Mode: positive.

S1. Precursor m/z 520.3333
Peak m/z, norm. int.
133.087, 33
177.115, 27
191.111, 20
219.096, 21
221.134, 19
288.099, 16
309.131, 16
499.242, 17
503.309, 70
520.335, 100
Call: The ion is C22H50NO12+. This scan alone may not settle the call. It comes off at 161 s.

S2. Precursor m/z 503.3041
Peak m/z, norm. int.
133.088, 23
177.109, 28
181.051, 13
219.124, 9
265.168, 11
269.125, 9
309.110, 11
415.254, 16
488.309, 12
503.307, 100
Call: The ion is C22H47O12+. This scan alone may not settle the call. It comes off at 164 s.

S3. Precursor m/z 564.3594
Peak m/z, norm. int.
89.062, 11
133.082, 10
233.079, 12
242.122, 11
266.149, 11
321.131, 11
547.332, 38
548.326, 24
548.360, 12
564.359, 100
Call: The ion is C24H54NO13+. This scan alone may not settle the call. It comes off at 161 s.

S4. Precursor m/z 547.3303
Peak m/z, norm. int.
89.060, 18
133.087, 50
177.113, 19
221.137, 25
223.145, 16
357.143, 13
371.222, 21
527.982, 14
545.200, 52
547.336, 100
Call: Tentative composition C24H51O13+. It comes off at 167 s.

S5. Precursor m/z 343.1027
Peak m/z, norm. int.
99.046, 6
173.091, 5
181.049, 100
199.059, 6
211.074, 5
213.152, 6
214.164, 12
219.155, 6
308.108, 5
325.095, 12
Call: Tentative composition C15H19O9+. It comes off at 166 s.
Assigned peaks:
m/z 181.049 C9H9O4+
m/z 199.059 C9H11O5+
m/z 211.074 C14H11O2+

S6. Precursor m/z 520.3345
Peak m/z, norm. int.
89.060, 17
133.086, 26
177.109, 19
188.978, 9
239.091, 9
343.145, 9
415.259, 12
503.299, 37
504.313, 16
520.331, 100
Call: Tentative composition C22H50NO12+. This scan alone may not settle the call. It comes off at 159 s.

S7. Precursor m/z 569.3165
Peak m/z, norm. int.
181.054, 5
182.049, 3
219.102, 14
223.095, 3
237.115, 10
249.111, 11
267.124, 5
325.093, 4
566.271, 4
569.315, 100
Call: Tentative composition C24H50NaO13+. Another ion of the same compound would help confirm this. It comes off at 164 s.

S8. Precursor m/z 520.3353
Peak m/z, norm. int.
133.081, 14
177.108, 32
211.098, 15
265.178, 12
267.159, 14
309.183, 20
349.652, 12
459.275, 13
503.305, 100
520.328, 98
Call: [M+NH4]+ of C22H46O12, probably undecaethylene glycol, OCCOCCOCCOCCOCCOCCOCCOCCOCCOCCOCCO. This scan alone may not settle the call. It comes off at 157 s.
Chance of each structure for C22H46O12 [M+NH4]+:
undecaethylene glycol, OCCOCCOCCOCCOCCOCCOCCOCCOCCOCCOCCO, p=78%
not listed, p=22%
Assigned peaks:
m/z 211.098 C11H15O4+
m/z 265.178 C16H25O3+
m/z 267.159 C15H23O4+
m/z 503.305 C22H47O12+ (loss of NH3)
m/z 520.328 C22H50NO12+ (precursor)

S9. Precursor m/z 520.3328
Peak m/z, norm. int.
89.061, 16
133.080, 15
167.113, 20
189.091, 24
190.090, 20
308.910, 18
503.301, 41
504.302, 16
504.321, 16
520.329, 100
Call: Tentative composition C22H50NO12+. This scan alone may not settle the call. It comes off at 154 s.

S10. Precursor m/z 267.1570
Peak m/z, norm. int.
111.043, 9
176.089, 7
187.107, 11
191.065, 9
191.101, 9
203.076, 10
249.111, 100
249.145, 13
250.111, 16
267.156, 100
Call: Tentative composition C15H23O4+. This scan alone may not settle the call. Some main peaks are unassigned, so the spectrum may be mixed. It comes off at 155 s.

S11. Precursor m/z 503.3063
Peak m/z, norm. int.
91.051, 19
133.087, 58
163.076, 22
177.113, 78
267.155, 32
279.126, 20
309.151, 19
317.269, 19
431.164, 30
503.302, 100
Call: [M+H]+ of C22H46O12; best candidate, uncertain: undecaethylene glycol, OCCOCCOCCOCCOCCOCCOCCOCCOCCOCCOCCO. It comes off at 161 s.

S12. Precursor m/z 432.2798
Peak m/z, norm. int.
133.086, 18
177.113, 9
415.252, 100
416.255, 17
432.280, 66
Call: [M+NH4]+ of C18H38O10, probably Nonaethylene glycol, OCCOCCOCCOCCOCCOCCOCCOCCOCCO. Likely class: Organooxygen compounds. It comes off at 155 s.
Chance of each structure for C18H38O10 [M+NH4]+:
Nonaethylene glycol, OCCOCCOCCOCCOCCOCCOCCOCCOCCO, p=87%
not listed, p=13%
Assigned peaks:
m/z 133.086 C6H13O3+ (*CCOCCOCCO)
m/z 415.252 C18H39O10+ (loss of NH3)
m/z 432.280 C18H42NO10+ (precursor)

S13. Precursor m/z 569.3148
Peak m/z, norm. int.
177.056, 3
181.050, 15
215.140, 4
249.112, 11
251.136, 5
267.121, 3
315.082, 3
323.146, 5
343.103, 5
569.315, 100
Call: Tentative composition C24H50NaO13+. Another ion of the same compound would help confirm this. It comes off at 161 s.

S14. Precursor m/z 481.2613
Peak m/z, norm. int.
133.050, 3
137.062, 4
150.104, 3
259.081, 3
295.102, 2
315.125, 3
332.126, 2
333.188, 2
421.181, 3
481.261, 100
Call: The ion is C20H42NaO11+. Another ion of the same compound would help confirm this. It comes off at 155 s.

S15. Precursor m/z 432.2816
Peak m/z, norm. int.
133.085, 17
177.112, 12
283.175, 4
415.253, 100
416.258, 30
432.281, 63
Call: [M+NH4]+ of C18H38O10, probably Nonaethylene glycol, OCCOCCOCCOCCOCCOCCOCCOCCOCCO. It comes off at 156 s.
Chance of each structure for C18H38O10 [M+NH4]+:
Nonaethylene glycol, OCCOCCOCCOCCOCCOCCOCCOCCOCCO, p=83%
not listed, p=17%
Assigned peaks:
m/z 133.085 C6H13O3+ (*CCOCCOCCO)
m/z 177.112 C8H17O4+ (*CCOCCOCCOCCO)
m/z 283.175 C12H27O7+ (*OCCOCCOCCOCCOCCOCCO)
m/z 415.253 C18H39O10+ (loss of NH3)
m/z 432.281 C18H42NO10+ (precursor)

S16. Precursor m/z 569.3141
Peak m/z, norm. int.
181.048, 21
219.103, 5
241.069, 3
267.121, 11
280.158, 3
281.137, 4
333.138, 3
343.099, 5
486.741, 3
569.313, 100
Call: Tentatively dodecaethylene glycol, OCCOCCOCCOCCOCCOCCOCCOCCOCCOCCOCCOCCO or a related isomer (C24H50O13, [M+Na]+). Another ion of the same compound would help confirm this. It comes off at 160 s.
Assigned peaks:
m/z 333.138 C11H25O11+
m/z 569.313 C24H50NaO13+ (precursor)

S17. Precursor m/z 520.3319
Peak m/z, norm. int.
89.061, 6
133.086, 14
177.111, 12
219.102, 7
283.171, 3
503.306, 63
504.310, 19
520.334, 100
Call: [M+NH4]+ of C22H46O12, probably undecaethylene glycol, OCCOCCOCCOCCOCCOCCOCCOCCOCCOCCOCCO. It comes off at 166 s.
Chance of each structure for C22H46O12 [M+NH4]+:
undecaethylene glycol, OCCOCCOCCOCCOCCOCCOCCOCCOCCOCCOCCO, p=83%
not listed, p=17%
Assigned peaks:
m/z 89.061 C4H9O2+ (*CCOCCO)
m/z 133.086 C6H13O3+ (*CCOCCOCCO)
m/z 177.111 C8H17O4+ (*CCOCCOCCOCCO)
m/z 219.102 C13H15O3+
m/z 283.171 C19H23O2+
m/z 503.306 C22H47O12+ (loss of NH3)
m/z 520.334 C22H50NO12+ (precursor)

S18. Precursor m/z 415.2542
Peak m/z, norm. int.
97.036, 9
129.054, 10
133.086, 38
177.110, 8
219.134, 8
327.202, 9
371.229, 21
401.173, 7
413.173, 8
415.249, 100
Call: No formula scored well. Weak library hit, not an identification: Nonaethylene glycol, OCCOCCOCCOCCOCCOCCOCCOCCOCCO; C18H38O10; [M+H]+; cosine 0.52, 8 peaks. It comes off at 156 s.

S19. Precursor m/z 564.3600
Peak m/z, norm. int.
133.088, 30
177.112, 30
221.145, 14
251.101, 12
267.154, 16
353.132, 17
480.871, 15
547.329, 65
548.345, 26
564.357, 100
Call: The ion is C24H54NO13+. This scan alone may not settle the call. It comes off at 163 s.

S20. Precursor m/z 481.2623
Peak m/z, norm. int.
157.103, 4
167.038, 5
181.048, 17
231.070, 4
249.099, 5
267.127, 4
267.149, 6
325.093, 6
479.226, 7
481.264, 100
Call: The ion is C20H42NaO11+. Another ion of the same compound would help confirm this. It comes off at 163 s.

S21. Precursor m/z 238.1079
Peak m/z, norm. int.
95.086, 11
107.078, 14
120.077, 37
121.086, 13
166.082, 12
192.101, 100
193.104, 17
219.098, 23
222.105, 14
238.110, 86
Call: Ranked ion formulas (unconfirmed): C12H16NO4+ (score 0.82, explains 37%). If right, neutral C12H15NO4, [M+H]+. Assuming C12H16NO4+: peaks explained: 192.101 C11H14NO2+, 95.086 C7H11+. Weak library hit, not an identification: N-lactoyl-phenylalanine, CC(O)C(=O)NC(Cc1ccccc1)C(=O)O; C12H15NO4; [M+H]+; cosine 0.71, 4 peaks. It comes off at 168 s.

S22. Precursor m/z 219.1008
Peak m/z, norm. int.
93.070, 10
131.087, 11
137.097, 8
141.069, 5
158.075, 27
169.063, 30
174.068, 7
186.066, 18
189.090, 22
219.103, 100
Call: [M+H-H2O]+ of C13H16O4, probably CC(=O)c1ccc2c(c1)C(O)C(C(C)(C)O)O2. It comes off at 165 s.
Chance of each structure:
CC(=O)c1ccc2c(c1)C(O)C(C(C)(C)O)O2 as [M+H-H2O]+, p=74%
6-(4-hydroxy-3-methoxyphenyl)hexa-3,5-dien-2-one, COc1cc(C=CC=CC(C)=O)ccc1O as [M+H]+, p=3%
not listed, p=23%
Assigned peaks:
m/z 93.070 C7H9+
m/z 137.097 C9H13O+ (loss of C4H2O2)
m/z 141.069 C11H9+ (loss of C2H6O3)
m/z 169.063 C12H9O+ (loss of CH6O2)
m/z 189.090 C12H13O2+ (loss of CH2O)
m/z 219.103 C13H15O3+ (precursor)

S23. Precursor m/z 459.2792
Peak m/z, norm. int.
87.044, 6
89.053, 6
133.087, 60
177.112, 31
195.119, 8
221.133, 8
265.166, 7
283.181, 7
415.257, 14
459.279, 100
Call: [M+H]+ of C20H42O11, probably decaethylene glycol, OCCOCCOCCOCCOCCOCCOCCOCCOCCOCCO. It comes off at 159 s.
Chance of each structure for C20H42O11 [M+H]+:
decaethylene glycol, OCCOCCOCCOCCOCCOCCOCCOCCOCCOCCO, p=83%
not listed, p=17%
Assigned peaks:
m/z 87.044 C4H7O2+
m/z 133.087 C6H13O3+ (*CCOCCOCCO)
m/z 177.112 C8H17O4+ (*CCOCCOCCOCCO)
m/z 221.133 C17H17+
m/z 265.166 C12H25O6+ (*CCOCCOCCOCCOCCOCCO)
m/z 459.279 C20H43O11+ (precursor)

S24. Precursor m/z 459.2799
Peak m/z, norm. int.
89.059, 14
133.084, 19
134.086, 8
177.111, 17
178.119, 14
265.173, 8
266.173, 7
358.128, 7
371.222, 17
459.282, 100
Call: The ion is C20H43O11+. It comes off at 158 s.

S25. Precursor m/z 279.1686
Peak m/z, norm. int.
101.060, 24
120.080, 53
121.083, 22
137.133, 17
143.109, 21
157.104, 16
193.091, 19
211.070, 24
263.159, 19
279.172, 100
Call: Tentatively H-Leu-Phe-OH, CC(C)CC(N)C(=O)NC(Cc1ccccc1)C(=O)O or a related isomer (C15H22N2O3, [M+H]+). It comes off at 162 s.

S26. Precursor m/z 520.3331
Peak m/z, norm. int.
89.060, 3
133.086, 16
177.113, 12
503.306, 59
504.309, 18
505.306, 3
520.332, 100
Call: [M+NH4]+ of C22H46O12, probably undecaethylene glycol, OCCOCCOCCOCCOCCOCCOCCOCCOCCOCCOCCO. Likely class: Organooxygen compounds. It comes off at 167 s.
Chance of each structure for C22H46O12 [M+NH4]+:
undecaethylene glycol, OCCOCCOCCOCCOCCOCCOCCOCCOCCOCCOCCO, p=84%
not listed, p=16%
Assigned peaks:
m/z 89.060 C4H9O2+ (*CCOCCO)
m/z 133.086 C6H13O3+ (*CCOCCOCCO)
m/z 177.113 C8H17O4+ (*CCOCCOCCOCCO)
m/z 503.306 C22H47O12+ (loss of NH3)
m/z 520.332 C22H50NO12+ (precursor)

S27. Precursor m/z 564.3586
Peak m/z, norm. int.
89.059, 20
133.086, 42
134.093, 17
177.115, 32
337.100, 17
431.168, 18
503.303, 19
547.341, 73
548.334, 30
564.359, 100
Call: Tentative composition C24H54NO13+. It comes off at 165 s.
Assigned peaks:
m/z 89.059 C4H9O2+
m/z 133.086 C6H13O3+
m/z 337.100 C9H21O13+
m/z 503.303 C22H47O12+ (loss of C2H7NO)
m/z 564.359 C24H54NO13+ (precursor)

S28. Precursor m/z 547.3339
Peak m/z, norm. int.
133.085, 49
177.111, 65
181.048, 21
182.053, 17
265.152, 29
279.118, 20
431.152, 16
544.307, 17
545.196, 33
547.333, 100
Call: [M+H]+ of C24H50O13, probably dodecaethylene glycol, OCCOCCOCCOCCOCCOCCOCCOCCOCCOCCOCCOCCO. It comes off at 165 s.

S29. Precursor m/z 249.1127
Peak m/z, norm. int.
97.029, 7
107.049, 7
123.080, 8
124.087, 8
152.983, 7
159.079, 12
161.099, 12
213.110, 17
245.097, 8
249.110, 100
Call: Tentative composition C14H17O4+. This scan alone may not settle the call. It comes off at 154 s.

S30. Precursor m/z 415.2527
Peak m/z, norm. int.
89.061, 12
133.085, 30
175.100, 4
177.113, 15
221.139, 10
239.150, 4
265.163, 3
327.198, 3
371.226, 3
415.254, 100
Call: [M+H]+ of C18H38O10, probably Nonaethylene glycol, OCCOCCOCCOCCOCCOCCOCCOCCOCCO. This scan alone may not settle the call. It comes off at 154 s.
Chance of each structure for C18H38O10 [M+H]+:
Nonaethylene glycol, OCCOCCOCCOCCOCCOCCOCCOCCOCCO, p=77%
OCCOCCOCCOCC(COCCO)COCCOCCOCCO, p=5%
COCOCOCCCOCOCCCOCOCCCOCCOCCO, p=4%
not listed, p=14%
Assigned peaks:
m/z 133.085 C6H13O3+ (*CCOCCOCCO)
m/z 177.113 C8H17O4+ (*CCOCCOCCOCCO)
m/z 221.139 C10H21O5+ (*CCOCCOCCOCCOCCO)
m/z 239.150 C10H23O6+ (*OCCOCCOCCOCCOCCO)
m/z 265.163 C12H25O6+ (*CCOCCOCCOCCOCCOCCO)
m/z 371.226 C16H35O9+ (loss of C2H4O)
m/z 415.254 C18H39O10+ (precursor)

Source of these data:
Organism: Homo sapiens
Mass spectrometer: maXis
Preparation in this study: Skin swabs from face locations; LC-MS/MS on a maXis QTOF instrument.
Sample metadata: time: day 1, 24 hours after first use; material: facial skin swab; treatment: Colgate facial cleanser
Study: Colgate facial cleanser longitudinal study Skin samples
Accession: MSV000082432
